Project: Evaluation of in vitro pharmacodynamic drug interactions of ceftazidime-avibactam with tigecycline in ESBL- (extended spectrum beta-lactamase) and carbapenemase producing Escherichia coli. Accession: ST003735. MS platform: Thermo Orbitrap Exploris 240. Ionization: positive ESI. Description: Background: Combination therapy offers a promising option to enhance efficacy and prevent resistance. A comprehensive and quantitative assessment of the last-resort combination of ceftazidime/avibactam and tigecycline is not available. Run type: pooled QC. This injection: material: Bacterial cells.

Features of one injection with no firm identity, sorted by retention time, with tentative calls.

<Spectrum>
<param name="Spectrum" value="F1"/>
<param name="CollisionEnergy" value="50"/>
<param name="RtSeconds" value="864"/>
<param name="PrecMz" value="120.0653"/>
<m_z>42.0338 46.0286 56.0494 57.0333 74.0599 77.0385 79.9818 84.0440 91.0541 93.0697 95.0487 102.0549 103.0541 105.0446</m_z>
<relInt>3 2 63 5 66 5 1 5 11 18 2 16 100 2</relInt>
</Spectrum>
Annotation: The ion is C4H10NO3+. Class: Carboxylic acids and derivatives.
Fragment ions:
56.0494: C3H6N+ (loss of CH2O2 + H2O)
57.0333: C3H5O+ (loss of CH5NO2)
74.0599: C3H8NO+ (loss of CH2O2)
84.0440: C4H6NO+ (loss of 2 H2O)
102.0549: C4H8NO2+ (loss of H2O)

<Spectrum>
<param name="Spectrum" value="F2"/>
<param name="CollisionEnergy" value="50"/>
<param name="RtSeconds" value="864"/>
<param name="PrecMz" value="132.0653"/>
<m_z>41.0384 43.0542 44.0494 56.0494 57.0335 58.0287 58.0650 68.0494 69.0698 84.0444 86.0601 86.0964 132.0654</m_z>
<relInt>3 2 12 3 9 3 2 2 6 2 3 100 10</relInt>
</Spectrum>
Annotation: The ion is C5H10NO3+. Much of the strong signal is not assigned to this ion. The spectrum may be mixed.

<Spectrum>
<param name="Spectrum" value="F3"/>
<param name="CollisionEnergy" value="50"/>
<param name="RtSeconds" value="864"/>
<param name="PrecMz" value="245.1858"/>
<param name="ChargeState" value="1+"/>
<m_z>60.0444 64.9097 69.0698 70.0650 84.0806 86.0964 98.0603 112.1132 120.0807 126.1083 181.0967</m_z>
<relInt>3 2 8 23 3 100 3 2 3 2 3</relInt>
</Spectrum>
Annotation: [M+H]+ of C12H24N2O3; a weak lead is H-Leu-Ile-OH, CCC(C)C(NC(=O)C(N)CC(C)C)C(=O)O or something close to it.
Fragment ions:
69.0698: C5H9+
70.0650: C4H8N+
86.0964: C5H12N+

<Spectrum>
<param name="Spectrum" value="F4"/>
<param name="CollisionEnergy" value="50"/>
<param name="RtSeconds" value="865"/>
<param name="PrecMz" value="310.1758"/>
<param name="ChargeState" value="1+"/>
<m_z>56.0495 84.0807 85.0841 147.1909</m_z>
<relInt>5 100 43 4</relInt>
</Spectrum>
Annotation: [M+H]+ of C15H23N3O4; a weak lead is H-Lys-Tyr-OH, NCCCCC(N)C(=O)NC(Cc1ccc(O)cc1)C(=O)O or something close to it.
Fragment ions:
56.0495: C3H6N+
84.0807: C5H10N+
Ranked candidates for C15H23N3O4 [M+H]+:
H-Lys-Tyr-OH, NCCCCC(N)C(=O)NC(Cc1ccc(O)cc1)C(=O)O (0.30)
tyrosyllysine, NCCCCC(NC(=O)C(N)Cc1ccc(O)cc1)C(=O)O (0.07)
something else (0.63)

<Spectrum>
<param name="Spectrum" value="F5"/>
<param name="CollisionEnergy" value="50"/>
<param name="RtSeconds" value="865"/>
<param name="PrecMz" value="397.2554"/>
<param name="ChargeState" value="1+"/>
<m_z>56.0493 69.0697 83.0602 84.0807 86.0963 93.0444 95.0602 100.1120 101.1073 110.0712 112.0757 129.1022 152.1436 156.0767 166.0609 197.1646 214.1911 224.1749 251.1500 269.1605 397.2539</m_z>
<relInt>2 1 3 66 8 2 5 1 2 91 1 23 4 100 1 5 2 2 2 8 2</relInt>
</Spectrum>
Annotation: [M+H]+ of C18H32N6O4; a weak lead is CC(C)CC(NC(=O)C(Cc1cnc[nH]1)NC(=O)C(N)CCCCN)C(=O)O or something close to it. Class: Polypeptides.
Fragment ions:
84.0807: C5H10N+
86.0963: C5H12N+
95.0602: C5H7N2+
110.0712: C5H8N3+
129.1022: C6H13N2O+
156.0767: C6H10N3O2+
197.1646: C11H21N2O+
269.1605: C12H21N4O3+
397.2539: C18H33N6O4+ precursor

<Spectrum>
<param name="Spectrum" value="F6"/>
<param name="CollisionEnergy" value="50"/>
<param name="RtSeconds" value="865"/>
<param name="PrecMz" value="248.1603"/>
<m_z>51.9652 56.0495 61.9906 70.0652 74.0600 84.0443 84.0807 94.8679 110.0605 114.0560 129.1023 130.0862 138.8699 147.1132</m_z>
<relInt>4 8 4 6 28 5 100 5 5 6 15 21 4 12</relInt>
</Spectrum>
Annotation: [M+H]+ of C10H21N3O4; probably Thr-Lys, CC(O)C(N)C(=O)NC(CCCCN)C(=O)O or a near isomer.
Fragment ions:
56.0495: C3H6N+
70.0652: C4H8N+
74.0600: C3H8NO+
84.0443: C4H6NO+
84.0807: C5H10N+
110.0605: C6H8NO+
129.1023: C6H13N2O+
130.0862: C6H12NO2+
147.1132: C6H15N2O2+
Ranked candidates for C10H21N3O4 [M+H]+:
Thr-Lys, CC(O)C(N)C(=O)NC(CCCCN)C(=O)O (0.72)
something else (0.28)

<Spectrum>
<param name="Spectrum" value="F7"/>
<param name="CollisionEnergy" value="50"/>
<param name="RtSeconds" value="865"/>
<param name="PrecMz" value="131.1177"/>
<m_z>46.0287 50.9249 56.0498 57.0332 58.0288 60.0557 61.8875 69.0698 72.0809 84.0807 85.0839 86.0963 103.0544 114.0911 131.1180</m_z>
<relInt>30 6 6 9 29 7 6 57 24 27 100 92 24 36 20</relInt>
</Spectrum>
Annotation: Ion C6H15N2O+, likely [M+H]+ of C6H14N2O; structure open. Class: Carboxylic acids and derivatives.
Fragment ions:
46.0287: CH4NO+ (loss of C5H11N)
56.0498: C3H6N+ (loss of C3H9NO)
57.0332: C3H5O+ (loss of C3H10N2)
58.0288: C2H4NO+ (loss of C4H11N)
69.0698: C5H9+ (loss of CH6N2O)
72.0809: C4H10N+ (loss of C2H5NO)
84.0807: C5H10N+ (loss of CH5NO)
86.0963: C5H12N+ (loss of CH3NO)
114.0911: C6H12NO+ (loss of NH3)
131.1180: C6H15N2O+ precursor
Ranked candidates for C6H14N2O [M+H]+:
N-(5-aminopentyl)formamide, NCCCCCNC=O (0.45)
something else (0.55)

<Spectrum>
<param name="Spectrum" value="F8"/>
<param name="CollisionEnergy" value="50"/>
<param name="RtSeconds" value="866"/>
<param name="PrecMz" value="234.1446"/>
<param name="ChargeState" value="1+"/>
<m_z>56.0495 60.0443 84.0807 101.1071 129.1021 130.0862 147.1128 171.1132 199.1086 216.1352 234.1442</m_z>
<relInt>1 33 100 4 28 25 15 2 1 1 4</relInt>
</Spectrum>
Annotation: [M+H]+ of C9H19N3O4; probably Seryl-lysine, NCCCCC(NC(=O)C(N)CO)C(=O)O or a near isomer. Class: Carboxylic acids and derivatives.
Fragment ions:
60.0443: C2H6NO+
84.0807: C5H10N+
129.1021: C6H13N2O+
130.0862: C6H12NO2+
147.1128: C6H15N2O2+ (loss of C3H5NO2)
234.1442: C9H20N3O4+ precursor
Ranked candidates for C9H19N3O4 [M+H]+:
Seryl-lysine, NCCCCC(NC(=O)C(N)CO)C(=O)O (0.78)
something else (0.22)

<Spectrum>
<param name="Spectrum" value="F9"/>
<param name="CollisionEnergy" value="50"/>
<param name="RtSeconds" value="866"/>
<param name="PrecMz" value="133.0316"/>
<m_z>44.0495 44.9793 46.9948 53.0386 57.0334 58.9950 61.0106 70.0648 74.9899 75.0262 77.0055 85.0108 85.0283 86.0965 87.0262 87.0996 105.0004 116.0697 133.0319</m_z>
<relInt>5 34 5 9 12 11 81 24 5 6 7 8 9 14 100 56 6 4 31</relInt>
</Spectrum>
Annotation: Losses from the precursor: CH2O2 to 87.0262. Small ions: 85.0283 C4H5O2+, 57.0334 C3H5O+, 53.0386 C4H5+. The spectrum may be mixed.

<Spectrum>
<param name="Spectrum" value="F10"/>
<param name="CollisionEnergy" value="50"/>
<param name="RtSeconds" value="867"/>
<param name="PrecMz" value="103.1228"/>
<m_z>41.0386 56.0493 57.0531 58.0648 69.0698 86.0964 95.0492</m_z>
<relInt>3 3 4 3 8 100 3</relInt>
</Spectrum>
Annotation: [M+H]+ of C5H14N2, probably Cadaverine, NCCCCCN. Class: Organonitrogen compounds.
Fragment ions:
86.0964: C5H12N+ (loss of NH3)
Ranked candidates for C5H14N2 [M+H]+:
Cadaverine, NCCCCCN (0.85)
something else (0.15)

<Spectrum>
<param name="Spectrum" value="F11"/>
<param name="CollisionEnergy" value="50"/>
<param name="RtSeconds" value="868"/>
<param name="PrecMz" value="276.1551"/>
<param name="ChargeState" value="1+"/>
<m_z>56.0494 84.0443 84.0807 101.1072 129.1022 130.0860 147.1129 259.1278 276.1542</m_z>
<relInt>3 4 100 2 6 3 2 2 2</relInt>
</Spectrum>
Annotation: [M+H]+ of C11H21N3O5; a weak lead is lysylglutamic acid, NCCCCC(N)C(=O)NC(CCC(=O)O)C(=O)O or something close to it.
Fragment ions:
84.0807: C5H10N+
129.1022: C6H13N2O+
276.1542: C11H22N3O5+ precursor
Ranked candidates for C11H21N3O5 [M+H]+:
lysylglutamic acid, NCCCCC(N)C(=O)NC(CCC(=O)O)C(=O)O (0.54)
gamma-Glutamyllysine, NCCCCC(NC(=O)CCC(N)C(=O)O)C(=O)O (0.03)
something else (0.43)

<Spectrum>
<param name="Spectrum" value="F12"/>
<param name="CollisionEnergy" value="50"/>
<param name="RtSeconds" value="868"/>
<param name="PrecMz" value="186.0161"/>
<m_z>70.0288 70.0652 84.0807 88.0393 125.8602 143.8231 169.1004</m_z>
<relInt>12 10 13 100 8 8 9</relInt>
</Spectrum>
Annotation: [M+H]+ of C3H8NO6P, probably O-phosphoserine, NC(COP(=O)(O)O)C(=O)O.
Fragment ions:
70.0288: C3H4NO+
88.0393: C3H6NO2+ (loss of H3PO4)
Ranked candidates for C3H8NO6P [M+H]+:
O-phosphoserine, NC(COP(=O)(O)O)C(=O)O (0.81)
something else (0.19)

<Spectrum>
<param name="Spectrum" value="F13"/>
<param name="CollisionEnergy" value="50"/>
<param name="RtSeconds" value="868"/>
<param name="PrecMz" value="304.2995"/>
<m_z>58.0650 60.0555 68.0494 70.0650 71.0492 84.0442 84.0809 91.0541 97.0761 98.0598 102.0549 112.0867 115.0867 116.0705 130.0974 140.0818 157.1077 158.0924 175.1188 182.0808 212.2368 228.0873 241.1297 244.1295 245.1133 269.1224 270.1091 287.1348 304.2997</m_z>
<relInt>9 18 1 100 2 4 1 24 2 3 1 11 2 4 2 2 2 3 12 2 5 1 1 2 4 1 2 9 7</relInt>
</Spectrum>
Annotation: [M]+ of C21H38N; a weak lead is Benzododecinium, CCCCCCCCCCCC[N+](C)(C)Cc1ccccc1 or something close to it. The spectrum may be mixed.
Fragment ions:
58.0650: C3H8N+
70.0650: C4H8N+
91.0541: C7H7+
212.2368: C14H30N+ (loss of C7H8)
304.2997: C21H38N+ precursor
Ranked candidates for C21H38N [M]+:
Benzododecinium, CCCCCCCCCCCC[N+](C)(C)Cc1ccccc1 (0.68)
something else (0.32)

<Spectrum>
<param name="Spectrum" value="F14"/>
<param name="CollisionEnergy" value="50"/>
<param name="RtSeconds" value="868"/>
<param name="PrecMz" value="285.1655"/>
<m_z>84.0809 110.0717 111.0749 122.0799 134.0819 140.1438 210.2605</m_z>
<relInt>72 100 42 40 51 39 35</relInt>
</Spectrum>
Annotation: Ion C10H25N2O7+, likely [M+H]+ of C10H24N2O7; structure open. This scan alone may not settle the call.
Fragment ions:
84.0809: C5H10N+
134.0819: C5H12NO3+
140.1438: C9H18N+
Ranked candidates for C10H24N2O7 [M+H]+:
OCC(CO)(CO)NCOCNC(CO)(CO)CO (in silico) (0.10)
something else (0.90)

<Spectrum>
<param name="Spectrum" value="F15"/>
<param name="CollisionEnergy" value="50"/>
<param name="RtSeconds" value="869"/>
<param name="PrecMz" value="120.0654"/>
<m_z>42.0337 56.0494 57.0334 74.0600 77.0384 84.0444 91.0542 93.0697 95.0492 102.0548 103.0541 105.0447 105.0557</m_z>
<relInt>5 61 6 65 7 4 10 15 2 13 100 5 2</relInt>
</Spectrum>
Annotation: The ion is C4H10NO3+.
Fragment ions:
42.0337: C2H4N+ (loss of C2H6O3)
56.0494: C3H6N+ (loss of CH2O2 + H2O)
57.0334: C3H5O+ (loss of CH5NO2)
74.0600: C3H8NO+ (loss of CH2O2)
84.0444: C4H6NO+ (loss of 2 H2O)
102.0548: C4H8NO2+ (loss of H2O)
